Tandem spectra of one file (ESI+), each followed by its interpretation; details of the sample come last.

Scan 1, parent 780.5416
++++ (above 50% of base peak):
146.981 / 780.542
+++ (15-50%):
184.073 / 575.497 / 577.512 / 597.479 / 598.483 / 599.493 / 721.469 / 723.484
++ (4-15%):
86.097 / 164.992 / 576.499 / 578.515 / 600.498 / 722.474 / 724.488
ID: Neutral losses: C3H9N to 721.469. Small ions: 86.097 C5H12N+. Formula: undetermined. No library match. Retention time: 9.6 min.

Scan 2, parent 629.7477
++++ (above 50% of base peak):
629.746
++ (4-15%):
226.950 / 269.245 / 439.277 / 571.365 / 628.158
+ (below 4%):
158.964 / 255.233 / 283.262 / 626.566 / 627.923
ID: Reads as inorganic or metal-containing ion. A better scan would help confirm this. Estimated probability 0.78. Retention time: 9.8 min.

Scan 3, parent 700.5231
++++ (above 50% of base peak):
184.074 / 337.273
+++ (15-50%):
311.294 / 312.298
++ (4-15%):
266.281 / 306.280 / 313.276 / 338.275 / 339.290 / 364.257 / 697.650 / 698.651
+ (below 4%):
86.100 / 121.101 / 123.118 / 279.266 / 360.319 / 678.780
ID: Tentative composition C39H75NO7P+. Likely class: Glycerophospholipids. A better scan would help confirm this. Estimated probability 0.89. Retention time: 9.1 min.
Assigned peaks: 306.280: C20H36NO+; 313.276: C19H37O3+

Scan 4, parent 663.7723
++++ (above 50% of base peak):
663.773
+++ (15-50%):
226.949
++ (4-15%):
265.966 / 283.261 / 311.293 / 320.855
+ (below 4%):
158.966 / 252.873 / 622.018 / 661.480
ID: Reads as inorganic or metal-containing ion. A better scan would help confirm this. Estimated probability 0.73. Retention time: 10.0 min.

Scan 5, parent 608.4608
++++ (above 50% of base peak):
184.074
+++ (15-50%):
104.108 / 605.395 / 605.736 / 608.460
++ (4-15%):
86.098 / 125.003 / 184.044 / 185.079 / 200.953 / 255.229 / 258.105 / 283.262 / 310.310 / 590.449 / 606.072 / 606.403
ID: Likely the lipid LPC 24:0 (C32H66NO7P, [M+H]+). A better scan would help confirm this. Estimated probability 0.83. Retention time: 9.4 min.
Assigned peaks: 86.098: C5H12N+; 104.108: C5H14NO+; 184.074: C5H15NO4P+

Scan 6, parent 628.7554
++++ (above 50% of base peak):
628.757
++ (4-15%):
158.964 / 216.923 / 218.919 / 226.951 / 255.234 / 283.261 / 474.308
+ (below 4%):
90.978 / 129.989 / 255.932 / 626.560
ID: Reads as inorganic or metal-containing ion. Estimated probability 0.80. Retention time: 10.7 min.

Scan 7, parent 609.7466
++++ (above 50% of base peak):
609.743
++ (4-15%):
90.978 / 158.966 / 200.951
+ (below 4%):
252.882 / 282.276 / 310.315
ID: Reads as inorganic or metal-containing ion. A better scan would help confirm this. Estimated probability 0.76. Retention time: 10.4 min.

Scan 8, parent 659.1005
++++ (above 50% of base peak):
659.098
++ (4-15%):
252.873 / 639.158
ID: Reads as inorganic or metal-containing ion. A better scan would help confirm this. Estimated probability 0.77. Retention time: 9.7 min.

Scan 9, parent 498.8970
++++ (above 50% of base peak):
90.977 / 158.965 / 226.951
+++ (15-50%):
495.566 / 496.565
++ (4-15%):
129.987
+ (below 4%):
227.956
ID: Reads as inorganic or metal-containing ion. Estimated probability 0.80. Retention time: 10.8 min.

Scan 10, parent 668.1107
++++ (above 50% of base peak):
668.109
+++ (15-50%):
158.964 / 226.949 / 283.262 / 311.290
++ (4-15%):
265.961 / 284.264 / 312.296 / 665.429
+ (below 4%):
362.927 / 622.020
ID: Reads as inorganic or metal-containing ion. A better scan would help confirm this. Estimated probability 0.78. Retention time: 10.2 min.

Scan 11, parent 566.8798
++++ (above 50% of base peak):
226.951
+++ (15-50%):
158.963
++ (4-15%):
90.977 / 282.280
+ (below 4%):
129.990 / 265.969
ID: Reads as inorganic or metal-containing ion. Estimated probability 0.80. Retention time: 10.4 min.

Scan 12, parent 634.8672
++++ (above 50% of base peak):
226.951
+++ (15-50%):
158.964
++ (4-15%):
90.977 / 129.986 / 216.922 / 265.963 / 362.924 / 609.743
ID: Reads as inorganic or metal-containing ion. Estimated probability 0.80. Retention time: 10.5 min.

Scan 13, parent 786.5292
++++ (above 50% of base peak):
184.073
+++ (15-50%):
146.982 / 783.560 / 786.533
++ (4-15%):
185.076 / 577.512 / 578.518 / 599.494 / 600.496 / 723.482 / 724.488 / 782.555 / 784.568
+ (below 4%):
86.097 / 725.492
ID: Tentative composition C42H77NO10P+. A better scan would help confirm this. Retention time: 9.6 min.

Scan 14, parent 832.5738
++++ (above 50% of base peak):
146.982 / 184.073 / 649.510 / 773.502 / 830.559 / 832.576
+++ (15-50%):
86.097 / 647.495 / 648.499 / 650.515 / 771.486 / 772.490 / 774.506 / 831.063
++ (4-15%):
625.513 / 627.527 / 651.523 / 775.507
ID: Neutral losses: C3H9N to 773.502. Small ions: 86.097 C5H12N+. Formula: undetermined. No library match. Retention time: 9.4 min.

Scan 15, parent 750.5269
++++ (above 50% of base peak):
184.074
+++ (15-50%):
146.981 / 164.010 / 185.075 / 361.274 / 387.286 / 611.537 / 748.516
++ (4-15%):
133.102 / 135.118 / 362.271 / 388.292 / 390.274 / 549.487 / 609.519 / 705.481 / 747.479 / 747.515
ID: Small ions: 135.118 C10H15+. Formula: undetermined. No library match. Retention time: 9.1 min.

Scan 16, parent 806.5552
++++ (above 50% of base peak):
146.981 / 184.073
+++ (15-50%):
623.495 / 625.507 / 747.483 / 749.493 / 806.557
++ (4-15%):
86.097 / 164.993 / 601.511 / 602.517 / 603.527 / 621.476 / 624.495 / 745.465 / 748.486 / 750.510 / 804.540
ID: Tentative composition C46H79NO8P+. What was isolated is the M+2 isotope of that ion. Retention time: 9.8 min.

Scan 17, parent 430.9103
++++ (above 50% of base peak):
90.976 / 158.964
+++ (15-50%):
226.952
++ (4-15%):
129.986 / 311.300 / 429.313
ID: Reads as inorganic or metal-containing ion. Estimated probability 0.80. Retention time: 10.8 min.

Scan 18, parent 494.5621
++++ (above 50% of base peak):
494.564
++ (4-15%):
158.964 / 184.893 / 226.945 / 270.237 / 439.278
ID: Reads as inorganic or metal-containing ion. A better scan would help confirm this. Estimated probability 0.65. Retention time: 9.5 min.

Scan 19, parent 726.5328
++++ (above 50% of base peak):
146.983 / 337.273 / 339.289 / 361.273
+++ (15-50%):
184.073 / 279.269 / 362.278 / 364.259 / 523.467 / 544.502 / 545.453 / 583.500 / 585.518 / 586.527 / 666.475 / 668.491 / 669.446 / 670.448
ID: Neutral losses: C2H8NO4P to 585.518. Formula: undetermined. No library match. Retention time: 9.1 min.

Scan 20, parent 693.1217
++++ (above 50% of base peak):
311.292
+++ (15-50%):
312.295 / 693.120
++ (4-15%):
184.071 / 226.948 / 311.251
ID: Reads as inorganic or metal-containing ion. A better scan would help confirm this. Estimated probability 0.77. Retention time: 9.9 min.

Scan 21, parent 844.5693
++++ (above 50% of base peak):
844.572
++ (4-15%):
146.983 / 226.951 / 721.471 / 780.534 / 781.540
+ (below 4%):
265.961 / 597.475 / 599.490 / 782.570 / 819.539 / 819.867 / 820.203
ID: Tentative composition C45H83NO11P+. A better scan would help confirm this. Retention time: 10.0 min.

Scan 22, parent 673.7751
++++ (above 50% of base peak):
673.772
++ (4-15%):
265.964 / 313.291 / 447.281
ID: Reads as inorganic or metal-containing ion. A better scan would help confirm this. Estimated probability 0.78. Retention time: 9.7 min.

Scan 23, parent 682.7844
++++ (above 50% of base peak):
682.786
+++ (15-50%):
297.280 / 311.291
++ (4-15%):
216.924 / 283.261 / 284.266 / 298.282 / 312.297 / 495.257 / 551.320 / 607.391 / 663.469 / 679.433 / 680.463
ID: Reads as inorganic or metal-containing ion. A better scan would help confirm this. Estimated probability 0.78. Retention time: 10.2 min.

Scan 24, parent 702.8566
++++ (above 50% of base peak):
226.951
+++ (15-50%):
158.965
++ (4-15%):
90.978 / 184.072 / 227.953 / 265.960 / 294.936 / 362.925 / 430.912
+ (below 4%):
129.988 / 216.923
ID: Probably not a sample metabolite as such: salt cluster ion, C7H14O21P2Na9+. Estimated probability 0.82. Retention time: 10.7 min.

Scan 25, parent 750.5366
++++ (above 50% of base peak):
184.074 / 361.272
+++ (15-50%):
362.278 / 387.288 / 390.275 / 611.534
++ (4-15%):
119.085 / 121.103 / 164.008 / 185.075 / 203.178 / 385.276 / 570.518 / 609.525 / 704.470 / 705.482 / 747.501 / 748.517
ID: Tentative composition C41H78NNaO7P+. Another ion of the same compound would help confirm this. Estimated probability 0.76. Retention time: 9.1 min.
Assigned peaks: 121.103: C9H13+; 390.275: C18H42NNaO4P+; 609.525: C39H70NaO3+

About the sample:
Species: Mus musculus
Instrument: impact
Preparation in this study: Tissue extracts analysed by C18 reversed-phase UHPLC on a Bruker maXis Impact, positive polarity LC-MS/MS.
Treatment: Trichomonas colonization
Material: vagina
Method: C18 RP-UHPLC positive maXis Impact
